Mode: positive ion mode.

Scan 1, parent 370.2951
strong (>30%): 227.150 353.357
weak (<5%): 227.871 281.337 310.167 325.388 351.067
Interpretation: Ion formula C21H40NO4+; adduct and structure open. This scan alone may not settle the call. Some main peaks are unassigned, so the spectrum may be mixed. RT = 18.6 min

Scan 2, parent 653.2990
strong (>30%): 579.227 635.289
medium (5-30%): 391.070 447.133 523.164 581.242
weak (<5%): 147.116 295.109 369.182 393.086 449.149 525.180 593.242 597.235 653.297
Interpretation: Precursor loses H2O to 635.289. Formula candidates: C29H49O16+ (95% of fragment height); C42H41N2O5+ (100% of fragment height). Top candidate: [M+H]+ of C29H48O16. Under C29H49O16+: assigned ions: 635.289 C29H47O15+, 581.242 C25H41O15+, 579.227 C25H39O15+, 525.180 C21H33O15+, 523.164 C21H31O15+, 447.133 C15H27O15+, 391.070 C11H19O15+. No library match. RT = 18.6 min

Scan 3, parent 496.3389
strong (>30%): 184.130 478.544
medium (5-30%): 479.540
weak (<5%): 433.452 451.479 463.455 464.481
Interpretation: Best ion formula, uncertain: C24H51NO7P+. This scan alone may not settle the call. Some main peaks are unassigned, so the spectrum may be mixed. RT = 18.7 min

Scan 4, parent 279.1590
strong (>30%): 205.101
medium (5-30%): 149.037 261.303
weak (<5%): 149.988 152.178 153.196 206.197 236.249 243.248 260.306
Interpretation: Ion formula C16H23O4+; adduct and structure open. This scan alone may not settle the call. RT = 18.8 min

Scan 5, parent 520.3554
strong (>30%): 184.073 [C5H15NO4P+] 363.172 [C20H28O4P+ (C10H23N lost)] 419.234 [C24H36O4P+ (C6H15N lost)]
medium (5-30%): 104.107 307.109 [C16H20O4P+] 475.298 [C28H44O4P+ (C2H7N lost)]
weak (<5%): 146.982 307.311 314.278 315.278 460.251 461.254 502.331
Interpretation: Best ion formula, uncertain: C30H51NO4P+. Estimated probability 0.75. RT = 18.8 min

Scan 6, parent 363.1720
strong (>30%): 251.047 [C12H12O4P+ (C8H16 lost)] 307.109 [C16H20O4P+ (C4H8 lost)]
medium (5-30%): 363.172 [C20H28O4P+ (precursor)]
Interpretation: Ion C20H28O4P+, likely [M+H]+ of C20H27O4P; structure open. Likely class: Organic phosphoric acids and derivatives. Estimated probability 0.72. RT = 18.8 min.
Possible structures for C20H27O4P [M+H]+ (probability): bis(4-tert-butylphenyl) hydrogen phosphate, CC(C)(C)c1ccc(OP(=O)(O)Oc2ccc(C(C)(C)C)cc2)cc1 (0.28); bis(2-tert-butylphenyl) hydrogen phosphate, CC(C)(C)c1ccccc1OP(=O)(O)Oc1ccccc1C(C)(C)C (0.08); something else (0.64)

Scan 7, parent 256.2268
strong (>30%): 198.185 [C12H24NO+ (C3H6O lost)]
medium (5-30%): 224.200 [C14H26NO+ (CH4O lost)] 256.229 [C15H30NO2+ (precursor)]
weak (<5%): 156.175 171.117 182.190 [C12H24N+ (C3H6O2 lost)] 199.148 200.151 226.216
Interpretation: Ion C15H30NO2+, likely [M+H]+ of C15H29NO2; structure open. Estimated probability 0.85. RT = 18.9 min

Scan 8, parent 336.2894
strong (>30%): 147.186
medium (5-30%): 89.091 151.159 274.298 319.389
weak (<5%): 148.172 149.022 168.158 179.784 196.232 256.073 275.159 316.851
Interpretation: Best ion formula, uncertain: C21H38NO2+. Some main peaks are unassigned, so the spectrum may be mixed. RT = 18.9 min

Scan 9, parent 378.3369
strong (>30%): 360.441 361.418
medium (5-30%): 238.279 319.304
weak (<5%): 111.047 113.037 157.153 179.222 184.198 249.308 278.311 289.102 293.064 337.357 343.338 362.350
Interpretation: Ion formula C24H44NO2+; adduct and structure open. This scan alone may not settle the call. Some main peaks are unassigned, so the spectrum may be mixed. RT = 19.0 min

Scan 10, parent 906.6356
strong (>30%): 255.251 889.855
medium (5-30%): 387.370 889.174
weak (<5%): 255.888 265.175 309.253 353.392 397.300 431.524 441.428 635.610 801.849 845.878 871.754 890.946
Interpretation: Best ion formula, uncertain: C44H92NO17+. This scan alone may not settle the call. Some main peaks are unassigned, so the spectrum may be mixed. RT = 19.1 min

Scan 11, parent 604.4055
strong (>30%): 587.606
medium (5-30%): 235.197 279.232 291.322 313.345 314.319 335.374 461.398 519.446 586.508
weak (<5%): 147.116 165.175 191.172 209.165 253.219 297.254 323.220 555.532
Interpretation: Best ion formula, uncertain: C31H58NO10+. This scan alone may not settle the call. Some main peaks are unassigned, so the spectrum may be mixed. RT = 19.1 min

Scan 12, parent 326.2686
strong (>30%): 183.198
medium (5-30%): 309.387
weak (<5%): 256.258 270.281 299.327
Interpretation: Best ion formula, uncertain: C19H36NO3+. Estimated probability 0.71. RT = 19.1 min

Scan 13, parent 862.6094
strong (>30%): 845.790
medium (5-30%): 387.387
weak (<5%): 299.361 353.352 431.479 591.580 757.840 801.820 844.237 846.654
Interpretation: Best ion formula, uncertain: C42H88NO16+. This scan alone may not settle the call. Some main peaks are unassigned, so the spectrum may be mixed. RT = 19.2 min

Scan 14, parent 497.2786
strong (>30%): 497.279 [C28H43NaO4P+ (precursor)]
medium (5-30%): 441.216 [C24H35NaO4P+ (C4H8 lost)] 442.219
weak (<5%): 309.122 385.153
Interpretation: Ion C28H43NaO4P+, likely [M+Na]+ of C28H43O4P; structure open. Likely class: Organic phosphoric acids and derivatives. Another ion of the same compound would help confirm this. Estimated probability 0.83. RT = 19.3 min

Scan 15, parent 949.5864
strong (>30%): 363.272 419.344 475.428
medium (5-30%): 251.142 [C18H19O+] 307.213 474.764
weak (<5%): 364.139 420.247 476.365 893.728 931.608
Interpretation: Best ion formula, uncertain: C56H87O8P2+. This scan alone may not settle the call. Estimated probability 0.74. RT = 19.3 min.
Possible structures for C28H43O4P [2M+H]+ (probability): bis(2,4-ditert-butylphenyl) hydrogen phosphate, CC(C)(C)c1ccc(OP(=O)(O)Oc2ccc(C(C)(C)C)cc2C(C)(C)C)c(C(C)(C)C)c1 (0.29); bis(2,6-ditert-butylphenyl) hydrogen phosphate, CC(C)(C)c1cccc(C(C)(C)C)c1OP(=O)(O)Oc1c(C(C)(C)C)cccc1C(C)(C)C (0.03); something else (0.68)

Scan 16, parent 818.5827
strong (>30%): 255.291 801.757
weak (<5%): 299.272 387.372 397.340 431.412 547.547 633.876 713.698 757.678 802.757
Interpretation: Ion formula C40H84NO15+; adduct and structure open. This scan alone may not settle the call. Some main peaks are unassigned, so the spectrum may be mixed. RT = 19.4 min

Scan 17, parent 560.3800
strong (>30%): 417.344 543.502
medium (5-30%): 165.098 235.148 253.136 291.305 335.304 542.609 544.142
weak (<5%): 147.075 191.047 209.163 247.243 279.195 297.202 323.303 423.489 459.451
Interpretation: Best ion formula, uncertain: C29H54NO9+. This scan alone may not settle the call. RT = 19.4 min

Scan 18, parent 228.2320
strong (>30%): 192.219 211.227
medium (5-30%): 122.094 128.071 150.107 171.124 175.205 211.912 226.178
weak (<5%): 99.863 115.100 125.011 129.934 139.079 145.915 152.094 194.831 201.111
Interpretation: Best ion formula, uncertain: C14H30NO+. Some main peaks are unassigned, so the spectrum may be mixed. RT = 19.5 min

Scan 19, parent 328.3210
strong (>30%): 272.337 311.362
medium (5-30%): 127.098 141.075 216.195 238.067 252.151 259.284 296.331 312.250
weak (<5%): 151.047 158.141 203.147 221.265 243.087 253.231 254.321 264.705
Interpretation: Best ion formula, uncertain: C20H42NO2+. Some main peaks are unassigned, so the spectrum may be mixed. RT = 19.5 min

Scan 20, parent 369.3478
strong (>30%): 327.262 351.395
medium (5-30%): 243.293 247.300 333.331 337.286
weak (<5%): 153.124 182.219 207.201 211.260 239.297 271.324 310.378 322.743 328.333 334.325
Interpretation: Best ion formula, uncertain: C22H45N2O2+. Another ion of the same compound would help confirm this. Some main peaks are unassigned, so the spectrum may be mixed. RT = 19.5 min

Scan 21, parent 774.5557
strong (>30%): 255.232 [C16H31O2+]
medium (5-30%): 133.086 [C6H13O3+]
weak (<5%): 177.112 299.258
Interpretation: [M+NH4]+ of C38H76O14; a weak lead is CCCCCCCCCCCCCC(=O)OCCOCCOCCOCCOCCOCCOCCOCCOCCOCCOCCOCCO or something close to it. Estimated probability 0.51. RT = 19.6 min.
Possible structures for C38H76O14 [M+NH4]+ (probability): CCCCCCCCCCCCCC(=O)OCCOCCOCCOCCOCCOCCOCCOCCOCCOCCOCCOCCO (0.51); something else (0.49)

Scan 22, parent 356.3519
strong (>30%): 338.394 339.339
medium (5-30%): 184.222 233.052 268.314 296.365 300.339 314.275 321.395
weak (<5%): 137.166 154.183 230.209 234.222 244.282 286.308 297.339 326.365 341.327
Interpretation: Best ion formula, uncertain: C22H46NO2+. Some main peaks are unassigned, so the spectrum may be mixed. RT = 19.6 min

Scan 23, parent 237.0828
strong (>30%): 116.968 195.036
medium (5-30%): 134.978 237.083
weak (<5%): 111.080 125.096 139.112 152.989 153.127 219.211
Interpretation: Reads as calcium adduct ion (CaC8H21O3S+). Estimated probability 0.93. RT = 19.7 min

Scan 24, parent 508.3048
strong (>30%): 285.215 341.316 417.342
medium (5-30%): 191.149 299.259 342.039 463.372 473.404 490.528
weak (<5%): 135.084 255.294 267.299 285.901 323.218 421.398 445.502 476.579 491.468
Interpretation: Ion formula C31H42NO5+; adduct and structure open. This scan alone may not settle the call. Some main peaks are unassigned, so the spectrum may be mixed. RT = 19.8 min

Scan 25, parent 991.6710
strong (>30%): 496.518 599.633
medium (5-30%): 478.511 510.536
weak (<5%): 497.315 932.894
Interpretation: Ion formula C48H101N2O14P2+; adduct and structure open. This scan alone may not settle the call. Estimated probability 0.96. RT = 19.9 min

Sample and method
Sample origin: Homo sapiens
Instrument: LTQ Orbitrap Velos
Method: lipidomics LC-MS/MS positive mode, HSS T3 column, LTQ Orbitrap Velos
Material: primary human airway epithelial cells
Treatment: mock infection
Time: 48 h
Study: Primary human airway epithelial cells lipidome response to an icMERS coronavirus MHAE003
